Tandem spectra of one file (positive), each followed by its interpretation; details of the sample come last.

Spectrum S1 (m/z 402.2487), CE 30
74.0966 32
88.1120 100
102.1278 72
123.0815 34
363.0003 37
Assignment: Tentative composition C20H36NO7+. This scan alone may not settle the call. The spectrum may be mixed. Retention time: 251 s.
Peak formulas, by exact mass: m/z 74.0966 C4H12N+ | m/z 88.1120 C5H14N+ | m/z 102.1278 C6H16N+

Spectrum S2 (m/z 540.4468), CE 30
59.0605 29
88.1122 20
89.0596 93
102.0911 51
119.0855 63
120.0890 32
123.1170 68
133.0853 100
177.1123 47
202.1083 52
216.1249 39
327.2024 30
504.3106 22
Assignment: Ion formula C28H62NO8+; adduct and structure open. Class: Organooxygen compounds. This scan alone may not settle the call. The spectrum may be mixed. Retention time: 250 s.
Peak formulas, by exact mass: m/z 119.0855 C9H11+ | m/z 123.1170 C9H15+

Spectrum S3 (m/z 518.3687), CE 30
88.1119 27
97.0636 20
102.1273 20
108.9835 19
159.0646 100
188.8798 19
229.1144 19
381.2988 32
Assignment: Ion formula C27H52NO8+; adduct and structure open. This scan alone may not settle the call. The spectrum may be mixed. Retention time: 252 s.
Peak formulas, by exact mass: m/z 159.0646 C7H11O4+ | m/z 381.2988 C23H41O4+

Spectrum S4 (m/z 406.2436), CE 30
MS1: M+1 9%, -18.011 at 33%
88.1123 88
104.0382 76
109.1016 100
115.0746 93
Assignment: Tentative composition C19H36NO8+. This scan alone may not settle the call. Retention time: 254 s.
Peak formulas, by exact mass: m/z 109.1016 C8H13+ | m/z 115.0746 C6H11O2+

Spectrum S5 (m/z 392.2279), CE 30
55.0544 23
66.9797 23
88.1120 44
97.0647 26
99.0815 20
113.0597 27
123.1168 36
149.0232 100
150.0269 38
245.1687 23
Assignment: Tentative composition C18H34NO8+. This scan alone may not settle the call. The spectrum may be mixed. Retention time: 252 s.
Peak formulas, by exact mass: m/z 55.0544 C4H7+ | m/z 88.1120 C5H14N+ | m/z 97.0647 C6H9O+ | m/z 113.0597 C6H9O2+ | m/z 123.1168 C9H15+ | m/z 149.0232 C8H5O3+

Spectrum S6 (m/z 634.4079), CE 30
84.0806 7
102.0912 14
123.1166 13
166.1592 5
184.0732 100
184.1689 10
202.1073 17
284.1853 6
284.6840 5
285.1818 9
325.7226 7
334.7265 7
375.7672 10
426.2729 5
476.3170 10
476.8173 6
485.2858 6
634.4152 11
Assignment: Ranked ion formulas (unconfirmed): C32H61NO9P+ 0.68. Top candidate: [M+H]+ of C32H60NO9P. Under C32H61NO9P+: assigned ions: 485.2858 C22H46O9P+, 285.1818 C12H30O5P+, 284.1853 C15H26NO4+, 202.1073 C9H16NO4+, 184.1689 C11H22NO+, 184.0732 C5H15NO4P+, 166.1592 C11H20N+, 123.1166 C9H15+, 102.0912 C5H12NO+, 84.0806 C5H10N+. The spectrum may be mixed. Retention time: 251 s.

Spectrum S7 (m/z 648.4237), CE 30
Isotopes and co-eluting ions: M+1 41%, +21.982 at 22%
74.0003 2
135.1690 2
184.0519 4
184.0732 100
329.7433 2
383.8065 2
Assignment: Tentative composition C33H63NO9P+. Retention time: 254 s.
Peak formulas, by exact mass: m/z 184.0732 C5H15NO4P+

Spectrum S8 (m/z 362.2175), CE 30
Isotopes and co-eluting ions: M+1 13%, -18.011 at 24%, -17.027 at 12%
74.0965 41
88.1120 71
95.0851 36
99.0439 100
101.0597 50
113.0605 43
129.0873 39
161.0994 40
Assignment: Tentative composition C17H32NO7+. This scan alone may not settle the call. Retention time: 251 s.
Peak formulas, by exact mass: m/z 74.0965 C4H12N+ | m/z 88.1120 C5H14N+ | m/z 95.0851 C7H11+ | m/z 99.0439 C5H7O2+ | m/z 101.0597 C5H9O2+ | m/z 113.0605 C6H9O2+

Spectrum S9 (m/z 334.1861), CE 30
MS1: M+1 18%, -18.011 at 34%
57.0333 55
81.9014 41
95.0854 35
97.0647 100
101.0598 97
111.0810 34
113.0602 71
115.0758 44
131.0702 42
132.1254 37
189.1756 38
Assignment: C15H28NO7+; most likely C15H24O7 as [M+NH4]+. No structure assigned. Retention time: 252 s.
Peak formulas, by exact mass: m/z 57.0333 C3H5O+ | m/z 95.0854 C7H11+ | m/z 97.0647 C6H9O+ | m/z 101.0598 C5H9O2+ | m/z 111.0810 C7H11O+ | m/z 113.0602 C6H9O2+ | m/z 115.0758 C6H11O2+ | m/z 131.0702 C6H11O3+

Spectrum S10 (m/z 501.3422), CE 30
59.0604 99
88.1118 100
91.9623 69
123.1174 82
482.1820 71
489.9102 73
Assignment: Ion formula C27H49O8+; adduct and structure open. This scan alone may not settle the call. The spectrum may be mixed. Retention time: 251 s.

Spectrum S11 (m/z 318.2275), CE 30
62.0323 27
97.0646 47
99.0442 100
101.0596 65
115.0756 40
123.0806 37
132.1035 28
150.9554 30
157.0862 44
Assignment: Tentative composition C16H32NO5+. The spectrum may be mixed. Retention time: 253 s.
Peak formulas, by exact mass: m/z 97.0646 C6H9O+ | m/z 99.0442 C5H7O2+ | m/z 101.0596 C5H9O2+ | m/z 115.0756 C6H11O2+ | m/z 123.0806 C8H11O+ | m/z 157.0862 C8H13O3+

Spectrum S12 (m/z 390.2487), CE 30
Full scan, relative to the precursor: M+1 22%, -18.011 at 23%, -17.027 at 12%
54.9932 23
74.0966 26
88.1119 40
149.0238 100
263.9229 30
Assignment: Tentative composition C19H36NO7+. This scan alone may not settle the call. Retention time: 252 s.
Peak formulas, by exact mass: m/z 74.0966 C4H12N+ | m/z 88.1119 C5H14N+ | m/z 149.0238 C8H5O3+

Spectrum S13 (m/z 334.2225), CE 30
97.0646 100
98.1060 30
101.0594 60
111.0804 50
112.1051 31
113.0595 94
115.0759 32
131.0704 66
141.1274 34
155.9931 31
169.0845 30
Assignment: C16H32NO6+; most likely C16H28O6 as [M+NH4]+. No structure assigned. The spectrum may be mixed. Retention time: 251 s.
Peak formulas, by exact mass: m/z 97.0646 C6H9O+ | m/z 101.0594 C5H9O2+ | m/z 111.0804 C7H11O+ | m/z 113.0595 C6H9O2+ | m/z 115.0759 C6H11O2+ | m/z 131.0704 C6H11O3+ | m/z 141.1274 C9H17O+

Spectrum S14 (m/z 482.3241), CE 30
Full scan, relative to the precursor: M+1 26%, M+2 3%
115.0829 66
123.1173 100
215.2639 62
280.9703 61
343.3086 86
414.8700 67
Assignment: Ion formula C23H49NO7P+; adduct and structure open. This scan alone may not settle the call. Retention time: 250 s.

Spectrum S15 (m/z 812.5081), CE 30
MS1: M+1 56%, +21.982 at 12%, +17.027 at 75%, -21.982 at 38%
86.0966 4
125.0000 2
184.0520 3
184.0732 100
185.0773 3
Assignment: Tentative composition C43H75NO11P+. This ion alone may not settle the call. Retention time: 250 s.
Peak formulas, by exact mass: m/z 86.0966 C5H12N+ | m/z 184.0732 C5H15NO4P+

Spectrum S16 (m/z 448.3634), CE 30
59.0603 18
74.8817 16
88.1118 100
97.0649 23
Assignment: Tentative composition C24H50NO6+. This scan alone may not settle the call. The spectrum may be mixed. Retention time: 251 s.
Peak formulas, by exact mass: m/z 97.0649 C6H9O+

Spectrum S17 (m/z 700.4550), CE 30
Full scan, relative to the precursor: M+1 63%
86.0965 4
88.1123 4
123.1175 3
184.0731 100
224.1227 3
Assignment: Likely the lipid PS 31:2 (C37H68NO10P, [M+H-H2O]+). This scan alone may not settle the call. Retention time: 254 s.
Peak formulas, by exact mass: m/z 184.0731 C5H15NO4P+

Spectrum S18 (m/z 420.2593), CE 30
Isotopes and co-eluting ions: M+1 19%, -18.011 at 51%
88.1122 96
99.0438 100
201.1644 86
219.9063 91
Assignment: Tentative composition C20H38NO8+. This scan alone may not settle the call. Retention time: 251 s.
Peak formulas, by exact mass: m/z 88.1122 C5H14N+ | m/z 99.0438 C5H7O2+ | m/z 201.1644 C15H21+

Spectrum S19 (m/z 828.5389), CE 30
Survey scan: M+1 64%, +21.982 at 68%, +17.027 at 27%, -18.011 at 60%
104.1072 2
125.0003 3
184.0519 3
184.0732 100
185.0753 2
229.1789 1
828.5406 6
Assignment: Tentatively CCCCCC=CCC1C(=CC2OC2CCCC(=O)OC(COC(=O)CCCCCCCCCCCCCCC)COP(=O)([O-])OCC[N+](C)(C)C)C(=O)CC1O or a related isomer (C44H78NO11P, [M+H]+). Class: Glycerophospholipids. Retention time: 250 s.
Chance of each structure for C44H78NO11P [M+H]+: CCCCCC=CCC1C(=CC2OC2CCCC(=O)OC(COC(=O)CCCCCCCCCCCCCCC)COP(=O)([O-])OCC[N+](C)(C)C)C(=O)CC1O, p=0.41 | CCCCCCC=CCCCCCCCC(=O)OCC(COP(=O)([O-])OCC[N+](C)(C)C)OC(=O)CCCC=CCC1C(=O)CC(O)C1C=CC(O)CCCCC, p=0.03 | not listed, p=0.56
Peak formulas, by exact mass: m/z 184.0732 C5H15NO4P+ | m/z 828.5406 precursor

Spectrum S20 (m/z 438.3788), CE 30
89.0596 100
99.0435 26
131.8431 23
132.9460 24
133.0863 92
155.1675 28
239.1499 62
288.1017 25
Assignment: Tentative composition C23H52NO6+. This scan alone may not settle the call. The spectrum may be mixed. Retention time: 253 s.
Peak formulas, by exact mass: m/z 99.0435 C5H7O2+

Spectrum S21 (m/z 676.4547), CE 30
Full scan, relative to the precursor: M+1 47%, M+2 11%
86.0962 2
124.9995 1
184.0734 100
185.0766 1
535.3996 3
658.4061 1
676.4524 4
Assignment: C35H67NO9P+; most likely C35H66NO9P as [M+H]+. No structure assigned. Class: Glycerophospholipids. Retention time: 252 s.
Peak formulas, by exact mass: m/z 184.0734 C5H15NO4P+ | m/z 676.4524 precursor

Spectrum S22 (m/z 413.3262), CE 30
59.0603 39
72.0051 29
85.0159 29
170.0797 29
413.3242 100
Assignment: Tentative composition C24H45O5+. This scan alone may not settle the call. Some main peaks are unassigned, so the spectrum may be mixed. The spectrum may be mixed. Retention time: 251 s.

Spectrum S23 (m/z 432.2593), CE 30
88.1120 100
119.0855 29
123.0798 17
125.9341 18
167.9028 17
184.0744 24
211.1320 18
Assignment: Low-mass fragments fit 123.0798 C8H11O+, 119.0855 C9H11+, 88.1120 C5H14N+. The spectrum may be mixed. Retention time: 251 s.

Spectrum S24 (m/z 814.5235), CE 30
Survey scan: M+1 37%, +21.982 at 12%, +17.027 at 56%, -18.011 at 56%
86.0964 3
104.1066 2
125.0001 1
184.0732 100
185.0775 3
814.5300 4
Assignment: Tentative composition C43H77NO11P+. Class: Glycerophospholipids. Retention time: 251 s.
Peak formulas, by exact mass: m/z 184.0732 C5H15NO4P+ | m/z 814.5300 precursor

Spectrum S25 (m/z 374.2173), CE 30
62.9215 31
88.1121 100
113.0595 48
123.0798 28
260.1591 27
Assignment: Tentative composition C18H32NO7+. This ion alone may not settle the call. The spectrum may be mixed. Retention time: 250 s.
Peak formulas, by exact mass: m/z 88.1121 C5H14N+ | m/z 113.0595 C6H9O2+ | m/z 123.0798 C8H11O+

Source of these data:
Species: Caenorhabditis elegans
Acquired on: Thermo Orbitrap ID-X Tribrid
Genotype: osm-8(dr170) mutant
Time: day 1 adult
Medium: NGM plates with OP50, 51 mM NaCl
Material: whole worms (day 1 adults)
Method: positive mode lipidomics, C18
Sample: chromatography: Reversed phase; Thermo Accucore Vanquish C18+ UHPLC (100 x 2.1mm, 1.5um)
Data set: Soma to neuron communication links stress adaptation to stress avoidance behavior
